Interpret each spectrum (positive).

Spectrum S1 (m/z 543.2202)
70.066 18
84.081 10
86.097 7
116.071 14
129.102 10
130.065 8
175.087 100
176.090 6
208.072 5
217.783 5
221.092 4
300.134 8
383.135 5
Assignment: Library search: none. No formula scored well. Fragments with one fitting formula: 130.065 C9H8N+, 116.071 C5H10NO2+, 86.097 C5H12N+, 84.081 C5H10N+. Retention time: 9.1 min.

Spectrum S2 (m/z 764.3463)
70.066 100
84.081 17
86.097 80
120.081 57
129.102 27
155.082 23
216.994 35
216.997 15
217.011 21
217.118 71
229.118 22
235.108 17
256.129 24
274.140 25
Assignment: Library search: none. No formula scored well. Fragments with one fitting formula: 155.082 C7H11N2O2+, 120.081 C8H10N+, 86.097 C5H12N+, 84.081 C5H10N+. Commonly read as 120.081 (phenylalanine immonium), 86.097 (leucine or isoleucine immonium), 84.081 (lysine or pipecolate immonium), though other structures fit. Retention time: 10.4 min.

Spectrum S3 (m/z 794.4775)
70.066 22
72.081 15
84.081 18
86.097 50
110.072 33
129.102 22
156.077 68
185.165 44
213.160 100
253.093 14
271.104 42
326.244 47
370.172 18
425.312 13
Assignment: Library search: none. No formula scored well. Fragments with one fitting formula: 156.077 C6H10N3O2+, 110.072 C5H8N3+, 86.097 C5H12N+, 84.081 C5H10N+. Commonly read as 110.072 (histidine immonium), 86.097 (leucine or isoleucine immonium), 84.081 (lysine or pipecolate immonium), though other structures fit. Retention time: 10.6 min.

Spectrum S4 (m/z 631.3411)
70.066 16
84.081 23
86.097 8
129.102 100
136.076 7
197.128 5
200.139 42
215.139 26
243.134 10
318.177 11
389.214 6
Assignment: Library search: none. No formula scored well. Fragments with one fitting formula: 136.076 C8H10NO+, 86.097 C5H12N+, 84.081 C5H10N+. Commonly read as 84.081 (lysine or pipecolate immonium), though other structures fit. Retention time: 10.3 min.

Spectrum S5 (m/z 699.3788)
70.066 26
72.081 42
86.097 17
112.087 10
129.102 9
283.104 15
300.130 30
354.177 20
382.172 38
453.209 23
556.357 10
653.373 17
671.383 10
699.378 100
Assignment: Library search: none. No formula scored well. Mass differences fit CO to 671.383, CH2O2 to 653.373. Fragments with one fitting formula: 112.087 C5H10N3+, 86.097 C5H12N+. Commonly read as 86.097 (leucine or isoleucine immonium), though other structures fit. Retention time: 10.5 min.

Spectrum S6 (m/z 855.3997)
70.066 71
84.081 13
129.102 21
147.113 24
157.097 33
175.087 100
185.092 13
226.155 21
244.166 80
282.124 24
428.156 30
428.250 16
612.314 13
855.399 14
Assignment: Ion C39H55N10O12+, likely [M+H]+ of C39H54N10O12; structure open. Retention time: 6.5 min.
Fragment ions: 70.066 C4H8N+ | 84.081 C5H10N+ | 147.113 C6H15N2O2+ | 157.097 C7H13N2O2+ | 175.087 C10H11N2O+ | 185.092 C8H13N2O3+ | 226.155 C11H20N3O2+ | 244.166 C11H22N3O3+ | 282.124 C16H16N3O2+ | 855.399 precursor
Ranked candidates for C39H54N10O12 [M+H]+: 12% NCCCCC(NC(=O)C1CCCN1C(=O)C(CO)NC(=O)C1CCCN1C(=O)C(Cc1c[nH]c2ccc(O)cc12)NC(=O)C(CC(N)=O)NC(=O)C1CCC(=O)N1)C(=O)O (in silico) | 88% something else

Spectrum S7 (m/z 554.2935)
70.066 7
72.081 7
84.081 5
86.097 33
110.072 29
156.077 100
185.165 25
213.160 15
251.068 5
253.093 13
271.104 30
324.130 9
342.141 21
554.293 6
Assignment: Ion formula probably C24H40N7O8+. Retention time: 8.8 min.
Fragment ions: 70.066 C4H8N+ | 72.081 C4H10N+ | 84.081 C5H10N+ | 86.097 C5H12N+ | 110.072 C5H8N3+ | 156.077 C6H10N3O2+ | 185.165 C10H21N2O+ | 213.160 C11H21N2O2+ | 251.068 C12H7N6O+ | 253.093 C10H13N4O4+ | 271.104 C10H15N4O5+ | 324.130 C13H18N5O5+ | 342.141 C13H20N5O6+ | 554.293 precursor

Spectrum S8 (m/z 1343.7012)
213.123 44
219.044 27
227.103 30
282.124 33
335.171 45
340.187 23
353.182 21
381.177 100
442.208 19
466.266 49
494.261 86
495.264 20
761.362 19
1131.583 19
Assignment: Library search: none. No formula scored well. Retention time: 12.5 min.

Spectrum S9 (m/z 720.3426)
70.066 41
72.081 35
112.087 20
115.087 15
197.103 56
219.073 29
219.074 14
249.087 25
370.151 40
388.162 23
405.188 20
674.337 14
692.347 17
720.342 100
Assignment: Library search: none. No formula scored well. Mass differences fit CO to 692.347, CH2O2 to 674.337. Fragments with one fitting formula: 115.087 C5H11N2O+, 112.087 C5H10N3+. Retention time: 6.2 min.

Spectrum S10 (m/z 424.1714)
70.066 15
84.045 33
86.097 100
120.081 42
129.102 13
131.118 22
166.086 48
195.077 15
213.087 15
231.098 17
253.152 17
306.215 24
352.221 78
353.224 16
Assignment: Ion C19H26N3O8+, likely [M+H]+ of C19H25N3O8; structure open. Retention time: 6.6 min.
Fragment ions: 70.066 C4H8N+ | 84.045 C4H6NO+ | 86.097 C5H12N+ | 120.081 C8H10N+ | 131.118 C6H15N2O+ | 166.086 C9H12NO2+ | 195.077 C9H11N2O3+ | 213.087 C9H13N2O4+ | 231.098 C9H15N2O5+ (C10H11NO3 lost)
Ranked candidates for C19H25N3O8 [M+H]+: 20% Glu-Glu-Phe, NC(CCC(=O)O)C(=O)NC(CCC(=O)O)C(=O)NC(Cc1ccccc1)C(=O)O | 4% NC(CCC(=O)O)C(=O)NC(CCC(=O)NC(Cc1ccccc1)C(=O)O)C(=O)O | 4% Phe-Glu-Glu, NC(Cc1ccccc1)C(=O)NC(CCC(=O)O)C(=O)NC(CCC(=O)O)C(=O)O | 72% something else

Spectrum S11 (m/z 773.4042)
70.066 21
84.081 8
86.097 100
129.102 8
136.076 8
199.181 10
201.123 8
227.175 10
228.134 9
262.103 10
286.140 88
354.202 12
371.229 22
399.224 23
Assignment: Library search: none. No formula scored well. Fragments with one fitting formula: 136.076 C8H10NO+, 86.097 C5H12N+, 84.081 C5H10N+. Commonly read as 86.097 (leucine or isoleucine immonium), though other structures fit. Retention time: 12.1 min.

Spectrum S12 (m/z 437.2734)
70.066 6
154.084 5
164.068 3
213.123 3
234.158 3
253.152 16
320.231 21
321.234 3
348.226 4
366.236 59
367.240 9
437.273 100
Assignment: Ion formula probably C20H38N4NaO5+. Retention time: 8.4 min.
Fragment ions: 70.066 C4H8N+ | 154.084 C6H13NNaO2+ | 164.068 C7H11NNaO2+ | 213.123 C10H17N2O3+ | 234.158 C11H21N3NaO+ | 253.152 C11H22N2NaO3+ (C9H16N2O2 lost) | 320.231 C16H31N3NaO2+ (C4H7NO3 lost) | 348.226 C17H31N3NaO3+ (C3H7NO2 lost) | 366.236 C17H33N3NaO4+ (C3H5NO lost) | 437.273 precursor

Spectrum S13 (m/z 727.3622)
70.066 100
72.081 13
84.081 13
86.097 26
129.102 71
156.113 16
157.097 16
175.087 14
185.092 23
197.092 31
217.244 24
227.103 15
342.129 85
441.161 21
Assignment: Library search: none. No formula scored well. Fragments with one fitting formula: 157.097 C7H13N2O2+, 156.113 C7H14N3O+, 86.097 C5H12N+, 84.081 C5H10N+. Commonly read as 86.097 (leucine or isoleucine immonium), though other structures fit. Retention time: 8.5 min.

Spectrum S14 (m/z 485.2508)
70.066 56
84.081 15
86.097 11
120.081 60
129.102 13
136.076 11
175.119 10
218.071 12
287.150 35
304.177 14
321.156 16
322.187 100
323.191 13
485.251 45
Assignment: Ion formula probably C24H33N6O5+. Retention time: 7.4 min.
Fragment ions: 70.066 C4H8N+ | 84.081 C5H10N+ | 86.097 C5H12N+ | 120.081 C8H10N+ | 136.076 C8H10NO+ | 175.119 C6H15N4O2+ | 218.071 C14H8N3+ | 287.150 C15H19N4O2+ (C9H14N2O3 lost) | 304.177 C15H22N5O2+ (C9H11NO3 lost) | 321.156 C15H21N4O4+ (C9H12N2O lost) | 322.187 C15H24N5O3+ (C9H9NO2 lost) | 485.251 precursor
Ranked candidates for C24H32N6O5 [M+H]+: 14% Tyr-Phe-Arg, NC(N)=NCCCC(NC(=O)C(Cc1ccccc1)NC(=O)C(N)Cc1ccc(O)cc1)C(=O)O | 11% Phe-Tyr-Arg, NC(N)=NCCCC(NC(=O)C(Cc1ccc(O)cc1)NC(=O)C(N)Cc1ccccc1)C(=O)O | 10% Phe-Arg-Tyr, NC(N)=NCCCC(NC(=O)C(N)Cc1ccccc1)C(=O)NC(Cc1ccc(O)cc1)C(=O)O | 10% Arg-Phe-Tyr, NC(N)=NCCCC(N)C(=O)NC(Cc1ccccc1)C(=O)NC(Cc1ccc(O)cc1)C(=O)O | 5% Tyr-Arg-Phe, NC(N)=NCCCC(NC(=O)C(N)Cc1ccc(O)cc1)C(=O)NC(Cc1ccccc1)C(=O)O | 50% something else

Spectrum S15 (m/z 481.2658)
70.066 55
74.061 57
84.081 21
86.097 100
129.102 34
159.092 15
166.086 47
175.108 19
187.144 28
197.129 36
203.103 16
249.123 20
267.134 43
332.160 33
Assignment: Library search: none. No formula scored well. Fragments with one fitting formula: 159.092 C10H11N2+, 86.097 C5H12N+, 84.081 C5H10N+. Commonly read as 159.092 (tryptophan immonium), 86.097 (leucine or isoleucine immonium), 84.081 (lysine or pipecolate immonium), though other structures fit. Retention time: 9.6 min.

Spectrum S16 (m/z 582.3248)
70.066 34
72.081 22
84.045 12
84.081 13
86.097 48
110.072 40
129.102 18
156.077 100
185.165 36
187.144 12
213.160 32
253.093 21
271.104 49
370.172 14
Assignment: Ion formula probably C26H44N7O8+. Retention time: 10.6 min.
Fragment ions: 70.066 C4H8N+ | 72.081 C4H10N+ | 84.045 C4H6NO+ | 84.081 C5H10N+ | 86.097 C5H12N+ | 110.072 C5H8N3+ | 156.077 C6H10N3O2+ | 185.165 C10H21N2O+ | 187.144 C9H19N2O2+ | 213.160 C11H21N2O2+ | 253.093 C10H13N4O4+ | 271.104 C10H15N4O5+ | 370.172 C15H24N5O6+
Ranked candidates for C26H43N7O8 [M+H]+: 5% CC(C)CC(N)C(=O)NC(C(=O)NC(C(=O)NC(CC(=O)O)C(=O)NC(Cc1cnc[nH]1)C(=O)O)C(C)C)C(C)C (in silico) | 5% CCC(C)C(N)C(=O)NC(C(=O)NC(C(=O)NC(CC(=O)O)C(=O)NC(Cc1cnc[nH]1)C(=O)O)C(C)C)C(C)C (in silico) | 90% something else

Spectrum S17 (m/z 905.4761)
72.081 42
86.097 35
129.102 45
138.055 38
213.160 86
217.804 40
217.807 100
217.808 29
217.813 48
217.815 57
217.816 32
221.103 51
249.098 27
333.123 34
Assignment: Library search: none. No formula scored well. Fragments with one fitting formula: 138.055 C7H8NO2+, 86.097 C5H12N+. Commonly read as 86.097 (leucine or isoleucine immonium), though other structures fit. Retention time: 8.3 min.

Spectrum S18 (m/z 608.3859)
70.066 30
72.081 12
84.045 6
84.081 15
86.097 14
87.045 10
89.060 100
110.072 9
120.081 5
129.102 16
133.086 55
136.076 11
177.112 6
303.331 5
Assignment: Ion formula probably C26H58NO14+. Retention time: 10.8 min.
Fragment ions: 87.045 C4H7O2+ | 89.060 C4H9O2+ | 133.086 C6H13O3+ | 177.112 C8H17O4+

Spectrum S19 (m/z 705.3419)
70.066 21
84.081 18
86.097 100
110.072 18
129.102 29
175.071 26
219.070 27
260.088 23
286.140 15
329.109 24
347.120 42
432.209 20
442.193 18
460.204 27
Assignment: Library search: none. No formula scored well. Fragments with one fitting formula: 110.072 C5H8N3+, 86.097 C5H12N+, 84.081 C5H10N+. Commonly read as 110.072 (histidine immonium), 86.097 (leucine or isoleucine immonium), 84.081 (lysine or pipecolate immonium), though other structures fit. Retention time: 7.4 min.

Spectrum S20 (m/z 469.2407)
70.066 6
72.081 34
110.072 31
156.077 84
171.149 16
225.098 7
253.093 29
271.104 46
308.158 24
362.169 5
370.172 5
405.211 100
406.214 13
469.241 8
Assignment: Ion C20H33N6O7+, likely [M+H]+ of C20H32N6O7; structure open. Retention time: 6.3 min.
Fragment ions: 70.066 C4H8N+ | 72.081 C4H10N+ | 110.072 C5H8N3+ | 156.077 C6H10N3O2+ | 171.149 C9H19N2O+ | 225.098 C9H13N4O3+ | 253.093 C10H13N4O4+ | 271.104 C10H15N4O5+ (C10H18N2O2 lost) | 370.172 C15H24N5O6+ (C5H9NO lost) | 405.211 C15H29N6O7+ (C5H4 lost) | 469.241 precursor

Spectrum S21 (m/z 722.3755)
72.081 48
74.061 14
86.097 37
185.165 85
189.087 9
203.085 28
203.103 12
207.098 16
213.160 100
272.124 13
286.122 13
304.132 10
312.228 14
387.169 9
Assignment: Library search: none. No formula scored well. Fragments with one fitting formula: 86.097 C5H12N+, 74.061 C3H8NO+. Commonly read as 86.097 (leucine or isoleucine immonium), though other structures fit. Retention time: 7.3 min.

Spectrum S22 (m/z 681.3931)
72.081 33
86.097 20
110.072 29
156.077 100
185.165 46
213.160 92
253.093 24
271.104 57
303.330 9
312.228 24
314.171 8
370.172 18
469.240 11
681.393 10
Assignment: Ion formula probably C31H53N8O9+. Retention time: 6.3 min.
Fragment ions: 72.081 C4H10N+ | 86.097 C5H12N+ | 110.072 C5H8N3+ | 156.077 C6H10N3O2+ | 185.165 C10H21N2O+ | 213.160 C11H21N2O2+ | 253.093 C10H13N4O4+ | 271.104 C10H15N4O5+ | 312.228 C16H30N3O3+ | 314.171 C14H24N3O5+ | 370.172 C15H24N5O6+ | 469.240 C20H33N6O7+ | 681.393 precursor

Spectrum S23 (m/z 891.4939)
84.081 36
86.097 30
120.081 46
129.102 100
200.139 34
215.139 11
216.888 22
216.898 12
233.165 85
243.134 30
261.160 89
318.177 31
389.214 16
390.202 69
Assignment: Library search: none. No formula scored well. Fragments with one fitting formula: 120.081 C8H10N+, 86.097 C5H12N+, 84.081 C5H10N+. Commonly read as 120.081 (phenylalanine immonium), 86.097 (leucine or isoleucine immonium), 84.081 (lysine or pipecolate immonium), though other structures fit. Retention time: 10.3 min.

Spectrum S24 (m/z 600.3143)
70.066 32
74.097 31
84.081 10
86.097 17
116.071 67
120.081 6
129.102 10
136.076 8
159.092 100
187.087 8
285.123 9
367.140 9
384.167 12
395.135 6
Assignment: Ion C29H42N7O7+, likely [M+NH4]+ of C29H38N6O7; structure open. Retention time: 12.1 min.
Fragment ions: 70.066 C4H8N+ | 74.097 C4H12N+ | 84.081 C5H10N+ | 86.097 C5H12N+ | 116.071 C5H10NO2+ | 120.081 C8H10N+ | 136.076 C8H10NO+ | 159.092 C10H11N2+ | 187.087 C11H11N2O+ | 285.123 C16H17N2O3+ | 367.140 C19H19N4O4+ | 384.167 C19H22N5O4+ | 395.135 C20H19N4O5+

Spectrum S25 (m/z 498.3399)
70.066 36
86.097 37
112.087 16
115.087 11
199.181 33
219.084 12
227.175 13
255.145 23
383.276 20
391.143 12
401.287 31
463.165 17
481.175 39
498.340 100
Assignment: Ion C23H44N7O5+, likely [M+H]+ of C23H43N7O5; structure open. Likely class: Polypeptides. Retention time: 6.6 min.
Fragment ions: 70.066 C4H8N+ | 86.097 C5H12N+ | 112.087 C5H10N3+ | 115.087 C5H11N2O+ | 199.181 C11H23N2O+ | 227.175 C12H23N2O2+ | 255.145 C11H19N4O3+ | 383.276 C18H35N6O3+ (C5H9NO2 lost) | 401.287 C18H37N6O4+ (C5H7NO lost) | 498.340 precursor

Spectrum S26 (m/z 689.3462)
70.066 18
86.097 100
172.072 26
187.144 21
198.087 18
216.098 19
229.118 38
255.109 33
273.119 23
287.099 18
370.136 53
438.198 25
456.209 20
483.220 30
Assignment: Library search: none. No formula scored well. Fragments with one fitting formula: 172.072 C6H10N3O3+, 86.097 C5H12N+. Commonly read as 86.097 (leucine or isoleucine immonium), though other structures fit. Retention time: 6.4 min.

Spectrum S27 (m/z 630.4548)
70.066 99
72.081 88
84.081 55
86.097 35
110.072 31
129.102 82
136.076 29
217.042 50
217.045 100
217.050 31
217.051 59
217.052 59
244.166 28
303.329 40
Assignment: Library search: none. No formula scored well. Fragments with one fitting formula: 136.076 C8H10NO+, 110.072 C5H8N3+, 86.097 C5H12N+, 84.081 C5H10N+. Commonly read as 136.076 (tyrosine immonium), 110.072 (histidine immonium), 86.097 (leucine or isoleucine immonium), though other structures fit. Retention time: 9.4 min.

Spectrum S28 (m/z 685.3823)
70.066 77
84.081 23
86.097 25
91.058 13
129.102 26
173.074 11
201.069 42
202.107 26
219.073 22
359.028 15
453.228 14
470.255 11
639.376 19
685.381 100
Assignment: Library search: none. No formula scored well. Mass differences fit CH2O2 to 639.376. Fragments with one fitting formula: 86.097 C5H12N+, 84.081 C5H10N+. Commonly read as 86.097 (leucine or isoleucine immonium), 84.081 (lysine or pipecolate immonium), though other structures fit. Retention time: 9.2 min.

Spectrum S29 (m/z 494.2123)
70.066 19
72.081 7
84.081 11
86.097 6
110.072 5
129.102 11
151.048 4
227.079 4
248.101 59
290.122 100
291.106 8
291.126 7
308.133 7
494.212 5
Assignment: Ion C22H29N7NaO5+, likely [M+Na]+ of C22H29N7O5; structure open. Likely class: Carboxylic acids and derivatives. Another ion of the same compound would help confirm this. Retention time: 9.0 min.
Fragment ions: 70.066 C4H8N+ | 72.081 C4H10N+ | 84.081 C5H10N+ | 86.097 C5H12N+ | 110.072 C5H8N3+ | 151.048 C5H8N2NaO2+ | 227.079 C11H12N2NaO2+ | 248.101 C10H15N3NaO3+ | 290.122 C11H17N5NaO3+ | 291.106 C11H16N4NaO4+ | 308.133 C11H19N5NaO4+ (C11H10N2O lost) | 494.212 precursor

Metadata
Sample origin: Vipera
Mass spectrometer: Q Exactive HF
Preparation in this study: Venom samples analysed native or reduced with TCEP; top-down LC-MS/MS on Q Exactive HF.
This injection: treatment: reduced with TCEP; material: venom
Project: Top-down venomics of 12 turkish viper species
